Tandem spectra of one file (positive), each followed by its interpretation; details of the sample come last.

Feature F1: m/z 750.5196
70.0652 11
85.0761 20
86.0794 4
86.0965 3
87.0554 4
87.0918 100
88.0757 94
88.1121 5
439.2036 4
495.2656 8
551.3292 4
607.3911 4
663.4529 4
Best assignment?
Ranked ion formulas (unconfirmed): C48H68N3O4+ (score 0.09, explains 80%). Fragments with one fitting formula: 88.1121 C5H14N+, 88.0757 C4H10NO+, 87.0918 C4H11N2+, 85.0761 C4H9N2+, 70.0652 C4H8N+. RT 678 s.

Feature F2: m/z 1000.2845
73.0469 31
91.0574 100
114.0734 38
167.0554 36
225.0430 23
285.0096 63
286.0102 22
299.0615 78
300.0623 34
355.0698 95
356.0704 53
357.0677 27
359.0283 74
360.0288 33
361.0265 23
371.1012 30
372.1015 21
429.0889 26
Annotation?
Likely siloxane background ion. Estimated probability 0.95. RT 689 s.

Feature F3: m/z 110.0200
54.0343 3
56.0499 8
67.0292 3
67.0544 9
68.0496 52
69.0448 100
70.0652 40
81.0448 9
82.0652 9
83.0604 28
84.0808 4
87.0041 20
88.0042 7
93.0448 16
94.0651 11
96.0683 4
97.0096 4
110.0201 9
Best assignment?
No annotation. RT 679 s.

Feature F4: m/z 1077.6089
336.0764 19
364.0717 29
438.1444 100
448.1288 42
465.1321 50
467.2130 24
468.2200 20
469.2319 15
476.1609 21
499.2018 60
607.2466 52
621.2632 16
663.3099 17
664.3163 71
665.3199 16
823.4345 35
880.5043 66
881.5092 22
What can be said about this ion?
No annotation. RT 698 s.

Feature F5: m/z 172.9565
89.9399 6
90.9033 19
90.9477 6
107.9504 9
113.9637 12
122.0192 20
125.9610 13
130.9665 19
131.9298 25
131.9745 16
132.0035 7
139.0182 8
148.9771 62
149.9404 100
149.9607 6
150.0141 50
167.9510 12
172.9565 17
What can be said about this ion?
Likely inorganic or metal-containing ion. Estimated probability 0.80. RT 748 s.

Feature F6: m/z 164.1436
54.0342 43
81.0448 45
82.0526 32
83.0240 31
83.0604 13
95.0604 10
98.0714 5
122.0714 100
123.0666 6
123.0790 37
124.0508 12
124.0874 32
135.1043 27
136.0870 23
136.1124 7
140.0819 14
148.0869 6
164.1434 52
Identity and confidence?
Ion formula probably C11H18N+. Some main peaks are unassigned, so the spectrum may be mixed. RT 679 s.

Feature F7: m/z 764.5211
57.0702 23 C4H9+
67.0544 20 C5H7+
71.0856 19 C5H11+
79.0543 15 C6H7+
81.0699 24 C6H9+
83.0856 11 C6H11+
85.1012 15 C6H13+
91.0542 21 C7H7+
93.0699 17 C7H9+
95.0855 27 C7H11+
105.0699 11 C8H9+
109.1012 15 C8H13+
119.0856 11 C9H11+
131.0856 12 C10H11+
164.0083 11
184.0734 14 C5H15NO4P+
623.5022 100
624.5059 31
Identity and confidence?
The ion is C43H75NO8P+. Class: Glycerophospholipids. Estimated probability 1.00. RT 720 s.

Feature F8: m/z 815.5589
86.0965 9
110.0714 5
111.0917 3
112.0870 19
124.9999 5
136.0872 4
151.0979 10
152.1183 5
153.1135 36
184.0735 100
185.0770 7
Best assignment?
Fragments with one fitting formula: 153.1135 C7H13N4+, 152.1183 C8H14N3+, 151.0979 C7H11N4+, 112.0870 C5H10N3+, 86.0965 C5H12N+. RT 682 s.

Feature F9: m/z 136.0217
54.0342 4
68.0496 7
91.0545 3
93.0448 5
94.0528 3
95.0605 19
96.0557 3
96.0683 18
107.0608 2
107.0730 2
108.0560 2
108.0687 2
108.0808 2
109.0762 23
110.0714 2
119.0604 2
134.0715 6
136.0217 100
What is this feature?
Ion formula probably C7H6NS+. This spectrum alone may not be enough to confirm it. RT 679 s.

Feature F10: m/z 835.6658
67.0543 5 C5H7+
71.0730 7
71.0855 5 C5H11+
81.0699 7 C6H9+
86.0964 75 C5H12N+
95.0855 7 C7H11+
109.1012 4
120.9661 4
146.9817 64 C2H5NaO4P+
184.0733 29
207.9981 10 C3H8NNaO6P+
612.6063 5
651.5338 14
652.5993 100 C42H79NNaO2+
653.6073 24
776.5911 72 C44H84NNaO6P+ (loss of C3H9N)
777.5974 18
835.6660 45 C47H93N2NaO6P+ (precursor)
What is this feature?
Probably SM 42:2;O2, C47H93N2O6P, as [M+Na]+. Estimated probability 0.89. RT 723 s.

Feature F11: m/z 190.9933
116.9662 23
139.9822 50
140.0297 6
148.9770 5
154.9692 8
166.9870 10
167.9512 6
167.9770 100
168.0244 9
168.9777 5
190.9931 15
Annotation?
Likely inorganic or metal-containing ion. Estimated probability 0.80. RT 746 s.

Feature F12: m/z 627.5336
57.0702 58 C4H9+
67.0544 39 C5H7+
69.0700 22 C5H9+
71.0856 50 C5H11+
79.0543 22 C6H7+
81.0699 47 C6H9+
83.0855 20 C6H11+
85.1012 35 C6H13+
91.0542 42 C7H7+
93.0699 25 C7H9+
95.0855 57 C7H11+
105.0699 28 C8H9+
109.1012 26 C8H13+
119.0856 29 C9H11+
133.1012 21 C10H13+
203.1796 19 C15H23+
341.3049 100 C21H41O3+
627.5333 65 C41H71O4+ (precursor)
Identity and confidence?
Ion formula probably C41H71O4+. Estimated probability 0.51. RT 726 s.

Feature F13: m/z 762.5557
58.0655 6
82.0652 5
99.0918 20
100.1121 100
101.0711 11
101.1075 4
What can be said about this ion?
Fragments with one fitting formula: 101.0711 C4H9N2O+, 100.1121 C6H14N+, 99.0918 C5H11N2+, 58.0655 C3H8N+. RT 685 s.

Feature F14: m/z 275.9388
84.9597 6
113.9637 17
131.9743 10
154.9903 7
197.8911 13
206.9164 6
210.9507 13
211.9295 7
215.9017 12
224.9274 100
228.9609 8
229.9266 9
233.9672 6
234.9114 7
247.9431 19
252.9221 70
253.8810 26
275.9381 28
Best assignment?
Likely inorganic or metal-containing ion. Estimated probability 0.65. RT 738 s.

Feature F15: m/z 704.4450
57.0702 2 C4H9+
59.0495 13 C3H7O+
69.0699 3 C5H9+
81.0698 12 C6H9+
95.0856 10 C7H11+
109.1015 7 C8H13+
117.0913 3 C6H13O2+
121.1010 3
135.1171 3 C10H15+
149.1318 2 C11H17+
232.1311 5 C12H19NNaO2+
232.2604 2
249.7924 2
283.2642 3 C18H35O2+
350.1936 21 C17H29NNaO5+
577.3463 10 C29H50N2NaO8+
638.2451 2
704.4456 100 C36H63N3NaO9+ (precursor)
Identity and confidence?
Tentatively Enniatin A, CCC(C)C1C(=O)OC(C(C)C)C(=O)N(C)C(C(C)CC)C(=O)OC(C(C)C)C(=O)N(C)C(C(C)CC)C(=O)OC(C(C)C)C(=O)N1C or a related isomer (C36H63N3O9, [M+Na]+). Class: Peptidomimetics. Estimated probability 0.51. RT 716 s.
Possible structures for C36H63N3O9 [M+Na]+ (probability): Enniatin A, CCC(C)C1C(=O)OC(C(C)C)C(=O)N(C)C(C(C)CC)C(=O)OC(C(C)C)C(=O)N(C)C(C(C)CC)C(=O)OC(C(C)C)C(=O)N1C (0.36); Enniatin C, CC(C)CC1C(=O)OC(C(C)C)C(=O)N(C)C(CC(C)C)C(=O)OC(C(C)C)C(=O)N(C)C(CC(C)C)C(=O)OC(C(C)C)C(=O)N1C (0.10); Enniatin A2, CCC(C)C1C(=O)OC(C(C)C)C(=O)N(C)C(C(C)CC)C(=O)OC(C(C)C)C(=O)N(C)C(CC(C)C)C(=O)OC(C(C)C)C(=O)N1C (0.07); CCCCCC1C(=O)OC(C(C)C)C(=O)N(C)C(C(C)C)C(=O)OC(C(C)C)C(=O)N(C)C(C(C)CC)C(=O)OC(C(C)C)C(=O)N1C (in silico) (0.03); none of these (0.44)

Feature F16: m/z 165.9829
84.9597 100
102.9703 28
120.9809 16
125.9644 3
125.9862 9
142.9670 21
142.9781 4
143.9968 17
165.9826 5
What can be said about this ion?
Likely inorganic or metal-containing ion. Estimated probability 0.80. RT 742 s.

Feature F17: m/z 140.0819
56.0498 7 C3H6N+ (loss of C3H4N2O)
57.0450 5 C2H5N2+ (loss of C4H5NO)
57.9351 6
58.0290 24 C2H4NO+ (loss of C4H6N2)
58.0654 5 C3H8N+ (loss of C3H2N2O)
71.0604 4
81.0448 3
82.0652 6 C5H8N+ (loss of CH2N2O)
95.0604 6 C5H7N2+ (loss of CH3NO)
97.0761 10 C5H9N2+ (loss of HNCO)
98.0713 100 C4H8N3+ (loss of C2H2O)
98.0963 4
99.0554 26 C4H7N2O+ (loss of C2H3N)
99.0918 7
116.9719 40
122.0713 64 C6H8N3+ (loss of H2O)
123.0918 8
140.0819 81 C6H10N3O+ (precursor)
Which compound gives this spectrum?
C6H10N3O+; most likely C6H9N3O as [M+H]+. No structure assigned. Estimated probability 0.85. RT 717 s.

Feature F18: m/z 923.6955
67.0544 15 C5H7+
69.0700 8 C5H9+
71.0857 11 C5H11+
81.0699 21 C6H9+
83.0856 7 C6H11+
93.0699 9 C7H9+
95.0856 18 C7H11+
107.0855 6 C8H11+
109.1011 10 C8H13+
119.0857 6 C9H11+
121.1010 7
317.2080 12 C18H30NaO3+
577.5152 18 C35H70NaO4+
611.4660 9
667.4553 8 C39H64NaO7+
835.6044 21 C50H84NaO8+ (loss of C5H12O)
905.6887 7
923.6927 100 C55H96NaO9+ (precursor)
Which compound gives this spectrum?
C55H96NaO9+; most likely C55H96O9 as [M+Na]+. No structure assigned. Estimated probability 0.82. RT 705 s.

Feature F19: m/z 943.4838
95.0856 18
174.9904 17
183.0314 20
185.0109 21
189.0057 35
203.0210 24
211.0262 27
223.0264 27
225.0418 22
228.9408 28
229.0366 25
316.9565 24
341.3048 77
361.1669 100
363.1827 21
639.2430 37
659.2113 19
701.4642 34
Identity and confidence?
Fragments with one fitting formula: 95.0856 C7H11+. RT 728 s.

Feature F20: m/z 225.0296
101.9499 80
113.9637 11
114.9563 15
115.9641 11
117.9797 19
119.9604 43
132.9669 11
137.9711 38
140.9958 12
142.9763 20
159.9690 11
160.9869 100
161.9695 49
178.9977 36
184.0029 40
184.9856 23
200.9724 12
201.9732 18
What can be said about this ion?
Likely inorganic or metal-containing ion. Estimated probability 0.80. RT 731 s.

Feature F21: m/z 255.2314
57.0703 86 C4H9+
69.0700 46 C5H9+
71.0857 44 C5H11+
81.0700 41 C6H9+
83.0855 52 C6H11+
93.0701 28 C7H9+
95.0857 40 C7H11+
97.0648 25 C6H9O+
97.1013 45 C7H13+
107.0856 25 C8H11+
109.1013 52 C8H13+
121.1012 36
130.1591 36
135.1171 42 C10H15+
149.1326 31
195.1383 100
199.0972 30
219.2110 43 C16H27+ (loss of 2 H2O)
What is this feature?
The ion is C16H31O2+. Class: Fatty Acyls. Estimated probability 1.00. RT 707 s.

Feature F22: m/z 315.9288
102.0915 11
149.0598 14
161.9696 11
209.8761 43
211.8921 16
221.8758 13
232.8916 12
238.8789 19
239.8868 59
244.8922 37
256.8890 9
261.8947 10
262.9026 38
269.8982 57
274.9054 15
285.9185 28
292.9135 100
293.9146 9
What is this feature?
Likely inorganic or metal-containing ion. Estimated probability 0.80. RT 727 s.

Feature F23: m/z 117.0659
56.0499 11 C3H6N+ (loss of CH3NO2)
57.0703 34
58.0655 25 C3H8N+ (loss of CHNO2)
59.0607 17 C2H7N2+ (loss of C2H2O2)
60.0447 21 C2H6NO+ (loss of C2H3NO)
70.0652 53
71.0606 11 C3H7N2+ (loss of CH2O2)
72.0445 100 C3H6NO+ (loss of CH3NO)
72.0809 77
75.0554 56 C2H7N2O+ (loss of C2H2O)
76.0393 13 C2H6NO2+ (loss of C2H3N)
85.0397 30 C3H5N2O+ (loss of CH4O)
88.0758 18
95.0492 15
100.0394 14 C4H6NO2+ (loss of NH3)
100.0758 16
100.1120 12
117.0698 14
Which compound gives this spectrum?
C4H9N2O2+; most likely C4H8N2O2 as [M+H]+. No structure assigned. Estimated probability 0.90. RT 715 s.
Possible structures for C4H8N2O2 [M+H]+ (probability): CC(=O)NNC(C)=O (0.11); N-Acetylglycinamide, CC(=O)NCC(N)=O (0.04); none of these (0.85)

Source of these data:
Instrument: Q Exactive
Study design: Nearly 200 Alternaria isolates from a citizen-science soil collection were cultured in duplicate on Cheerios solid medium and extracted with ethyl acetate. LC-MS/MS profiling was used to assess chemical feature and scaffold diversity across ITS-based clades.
Run type: pooled QC
Method: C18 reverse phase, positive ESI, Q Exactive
Study: Chemical and Genetic Fungal Diversity
